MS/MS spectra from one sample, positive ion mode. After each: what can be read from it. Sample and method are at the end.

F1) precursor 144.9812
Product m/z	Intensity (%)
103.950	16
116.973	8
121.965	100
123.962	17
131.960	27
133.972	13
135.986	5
Tentative composition C2H7ClO3P+. A better scan would help confirm this. Much of the strong signal is not assigned to this ion. Eluted at 7.3 min.

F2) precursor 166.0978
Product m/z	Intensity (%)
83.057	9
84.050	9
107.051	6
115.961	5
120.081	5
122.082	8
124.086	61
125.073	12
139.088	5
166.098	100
C8H12N3O+; most likely C8H11N3O as [M+H]+. No structure assigned. A better scan would help confirm this. Eluted at 7.6 min.
Peaks: 107.051 C7H7O+ loss of CH5N3; 124.086 C6H10N3+ loss of C2H2O; 166.098 precursor

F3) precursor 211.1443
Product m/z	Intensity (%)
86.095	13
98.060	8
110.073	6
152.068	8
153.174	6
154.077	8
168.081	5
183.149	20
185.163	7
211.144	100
[M+H]+ of C11H18N2O2; a weak lead is Cyclo(proline-leucine), CC(C)CC1NC(=O)C2CCCN2C1=O or something close to it. Likely class: Carboxylic acids and derivatives. Eluted at 7.7 min.
Peaks: 86.095 C5H12N+; 98.060 C5H8NO+; 183.149 C10H19N2O+ loss of CO; 211.144 precursor
Chance of each structure for C11H18N2O2 [M+H]+: Cyclo(proline-leucine), CC(C)CC1NC(=O)C2CCCN2C1=O 43%; CCCCC1NC(=O)C2CCCN2C1=O 6%; something else 51%

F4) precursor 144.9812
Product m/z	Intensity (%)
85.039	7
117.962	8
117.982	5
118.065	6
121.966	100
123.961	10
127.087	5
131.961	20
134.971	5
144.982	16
Tentative composition C2H7ClO3P+. A better scan would help confirm this. Much of the strong signal is not assigned to this ion. Eluted at 7.8 min.

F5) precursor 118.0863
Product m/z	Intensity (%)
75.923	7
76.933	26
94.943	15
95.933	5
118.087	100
Ion formula C5H12NO2+; adduct and structure open. Eluted at 7.8 min.

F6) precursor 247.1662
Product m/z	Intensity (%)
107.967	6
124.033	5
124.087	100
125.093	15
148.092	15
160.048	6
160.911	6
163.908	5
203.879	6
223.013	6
Tentative composition C12H19N6+. A better scan would help confirm this. Eluted at 7.9 min.
Peaks: 124.087 C6H10N3+

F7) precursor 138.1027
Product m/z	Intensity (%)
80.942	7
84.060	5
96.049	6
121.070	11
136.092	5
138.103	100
Tentative composition C7H12N3+. A better scan would help confirm this. Eluted at 8.3 min.

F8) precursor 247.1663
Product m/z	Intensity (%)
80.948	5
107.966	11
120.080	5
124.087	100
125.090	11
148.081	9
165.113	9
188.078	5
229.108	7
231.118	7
Tentative composition C12H19N6+. Eluted at 8.4 min.
Peaks: 120.080 C8H10N+; 124.087 C6H10N3+; 165.113 C8H13N4+ loss of C4H6N2

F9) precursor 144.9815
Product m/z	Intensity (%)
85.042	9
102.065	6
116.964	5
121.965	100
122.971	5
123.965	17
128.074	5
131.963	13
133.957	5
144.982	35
Reads as inorganic or metal-containing ion. Eluted at 8.5 min.

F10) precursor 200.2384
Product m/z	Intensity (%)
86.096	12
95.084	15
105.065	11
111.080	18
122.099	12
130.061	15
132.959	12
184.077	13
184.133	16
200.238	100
Tentative composition C13H30N+. A better scan would help confirm this. Eluted at 8.6 min.

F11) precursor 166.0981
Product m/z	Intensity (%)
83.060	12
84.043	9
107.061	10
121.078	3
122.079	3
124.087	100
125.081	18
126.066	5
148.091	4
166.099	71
Tentative formulas, best first: C8H12N3O+ (48% of fragment height). Top candidate: [M+H]+ of C8H11N3O. Assuming C8H12N3O+: fragments: 126.066 C5H8N3O+, 124.087 C6H10N3+, 107.061 C6H7N2+, 84.043 C4H6NO+, 83.060 C4H7N2+. Precursor loses C2H2O to 124.087. Eluted at 8.7 min.

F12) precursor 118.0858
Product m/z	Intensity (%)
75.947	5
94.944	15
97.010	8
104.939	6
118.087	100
Tentative composition C5H12NO2+. Eluted at 8.8 min.

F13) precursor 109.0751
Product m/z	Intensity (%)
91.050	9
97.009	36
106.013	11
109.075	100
Tentative composition C6H9N2+. Eluted at 9.0 min.

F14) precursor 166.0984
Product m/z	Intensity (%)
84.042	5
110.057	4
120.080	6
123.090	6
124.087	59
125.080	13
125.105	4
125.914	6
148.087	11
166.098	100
C8H12N3O+; most likely C8H11N3O as [M+H]+. No structure assigned. A better scan would help confirm this. Eluted at 9.1 min.
Peaks: 123.090 C7H11N2+ loss of HNCO; 124.087 C6H10N3+ loss of C2H2O; 148.087 C8H10N3+ loss of H2O; 166.098 precursor
Chance of each structure for C8H11N3O [M+H]+: N-(2,5-dimethylpyrimidin-4-yl)acetamide, CC(=O)Nc1nc(C)ncc1C (in silico) 7%; CC(=O)Nc1cnc(C)nc1C (in silico) 3%; CC(=O)Nc1nc(C)cnc1C (in silico) 3%; something else 87%

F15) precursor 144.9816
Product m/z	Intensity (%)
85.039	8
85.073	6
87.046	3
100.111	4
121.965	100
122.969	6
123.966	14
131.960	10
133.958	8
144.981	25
Reads as inorganic or metal-containing ion. Eluted at 9.1 min.

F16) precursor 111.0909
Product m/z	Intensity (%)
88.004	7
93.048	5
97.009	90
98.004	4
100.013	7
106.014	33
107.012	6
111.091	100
Tentative composition C6H11N2+. Eluted at 9.1 min.

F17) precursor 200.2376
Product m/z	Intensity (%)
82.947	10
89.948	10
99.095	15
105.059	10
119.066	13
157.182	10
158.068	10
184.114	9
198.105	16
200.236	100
Tentative composition C13H30N+. A better scan would help confirm this. Eluted at 9.4 min.

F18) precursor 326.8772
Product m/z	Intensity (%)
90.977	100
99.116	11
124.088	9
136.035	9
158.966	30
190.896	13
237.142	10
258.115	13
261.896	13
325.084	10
Reads as salt cluster ion (C2H6O6Cl2Na4K+). A better scan would help confirm this. Eluted at 9.5 min.

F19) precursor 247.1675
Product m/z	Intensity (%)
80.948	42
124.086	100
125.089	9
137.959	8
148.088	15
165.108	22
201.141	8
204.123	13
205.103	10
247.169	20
Ion formula C12H19N6+; adduct and structure open. A better scan would help confirm this. Eluted at 9.5 min.
Peaks: 124.086 C6H10N3+; 148.088 C8H10N3+ loss of C4H9N3; 204.123 C10H14N5+ loss of C2H5N; 247.169 precursor

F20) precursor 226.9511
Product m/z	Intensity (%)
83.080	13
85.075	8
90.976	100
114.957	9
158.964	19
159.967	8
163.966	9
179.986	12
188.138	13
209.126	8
Reads as salt cluster ion (C3HO4F3Na3+). A better scan would help confirm this. Eluted at 9.8 min.

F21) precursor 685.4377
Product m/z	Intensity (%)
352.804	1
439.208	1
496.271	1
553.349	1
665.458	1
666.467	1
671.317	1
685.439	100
Tentative composition C42H63NaO4P+. This ion alone may not settle the call. Eluted at 9.9 min.

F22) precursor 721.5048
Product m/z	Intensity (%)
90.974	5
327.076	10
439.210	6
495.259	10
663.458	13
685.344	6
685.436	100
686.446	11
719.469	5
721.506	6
Tentative composition C44H70N2O4P+. This ion alone may not settle the call. Much of the strong signal is not assigned to this ion. Eluted at 9.9 min.

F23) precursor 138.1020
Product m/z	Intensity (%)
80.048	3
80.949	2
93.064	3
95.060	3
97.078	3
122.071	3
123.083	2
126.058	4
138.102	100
Tentative composition C7H12N3+. Eluted at 9.9 min.

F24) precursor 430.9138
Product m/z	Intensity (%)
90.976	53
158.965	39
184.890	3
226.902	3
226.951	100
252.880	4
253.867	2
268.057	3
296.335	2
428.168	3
Reads as inorganic or metal-containing ion. Eluted at 10.0 min.

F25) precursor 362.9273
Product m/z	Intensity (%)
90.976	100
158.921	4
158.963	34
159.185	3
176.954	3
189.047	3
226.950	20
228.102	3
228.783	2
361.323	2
Reads as salt cluster ion (C2H9O10SNa6+). Eluted at 10.0 min.

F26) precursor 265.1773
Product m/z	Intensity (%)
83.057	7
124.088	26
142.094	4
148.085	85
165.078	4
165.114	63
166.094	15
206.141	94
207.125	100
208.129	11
Tentative composition C12H21N6O+. This ion alone may not settle the call. Eluted at 10.0 min.
Peaks: 124.088 C6H10N3+; 148.085 C8H10N3+; 165.078 C7H9N4O+; 165.114 C8H13N4+; 206.141 C10H16N5+ loss of C2H5NO; 207.125 C10H15N4O+ loss of C2H6N2

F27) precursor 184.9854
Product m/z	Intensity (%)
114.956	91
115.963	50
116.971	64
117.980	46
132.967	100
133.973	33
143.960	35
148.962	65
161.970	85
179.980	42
Reads as inorganic or metal-containing ion. Eluted at 10.0 min.

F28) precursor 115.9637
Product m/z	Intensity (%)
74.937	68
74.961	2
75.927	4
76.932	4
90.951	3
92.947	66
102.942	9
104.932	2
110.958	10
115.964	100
Reads as inorganic or metal-containing ion. Eluted at 10.0 min.

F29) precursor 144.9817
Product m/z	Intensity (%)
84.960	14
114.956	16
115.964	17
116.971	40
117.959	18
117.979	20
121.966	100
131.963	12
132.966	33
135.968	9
Tentative composition C5H2N2NaS+. A better scan would help confirm this. Much of the strong signal is not assigned to this ion. Eluted at 10.0 min.

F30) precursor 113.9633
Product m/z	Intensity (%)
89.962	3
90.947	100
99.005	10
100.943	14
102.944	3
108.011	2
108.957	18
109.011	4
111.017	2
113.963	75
Reads as inorganic or metal-containing ion. Eluted at 10.1 min.

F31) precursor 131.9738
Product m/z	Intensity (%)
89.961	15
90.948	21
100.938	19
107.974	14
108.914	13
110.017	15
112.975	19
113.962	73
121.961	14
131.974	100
Reads as iron adduct ion (FeC2H6NO2+). A better scan would help confirm this. Eluted at 10.1 min.

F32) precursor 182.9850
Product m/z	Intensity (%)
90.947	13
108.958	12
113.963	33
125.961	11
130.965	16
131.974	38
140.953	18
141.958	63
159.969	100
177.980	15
Reads as inorganic or metal-containing ion. Eluted at 10.1 min.

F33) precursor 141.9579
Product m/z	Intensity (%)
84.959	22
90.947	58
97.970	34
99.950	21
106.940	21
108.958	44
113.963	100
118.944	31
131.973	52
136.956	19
Reads as inorganic or metal-containing ion. Eluted at 10.1 min.

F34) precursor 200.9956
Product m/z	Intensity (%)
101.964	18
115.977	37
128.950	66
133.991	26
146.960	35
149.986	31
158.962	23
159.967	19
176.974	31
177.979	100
Reads as inorganic or metal-containing ion. Eluted at 10.2 min.

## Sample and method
Source given for the study: Escherichia coli
Mass spectrometer: maXis 4G
Study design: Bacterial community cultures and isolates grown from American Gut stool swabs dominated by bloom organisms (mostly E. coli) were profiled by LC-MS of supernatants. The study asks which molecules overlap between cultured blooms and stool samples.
Material: culture supernatant
Extract: solid-phase extraction, methanol eluate
Medium: tryptic soy broth
Study: AMG Bloom Attack
MassIVE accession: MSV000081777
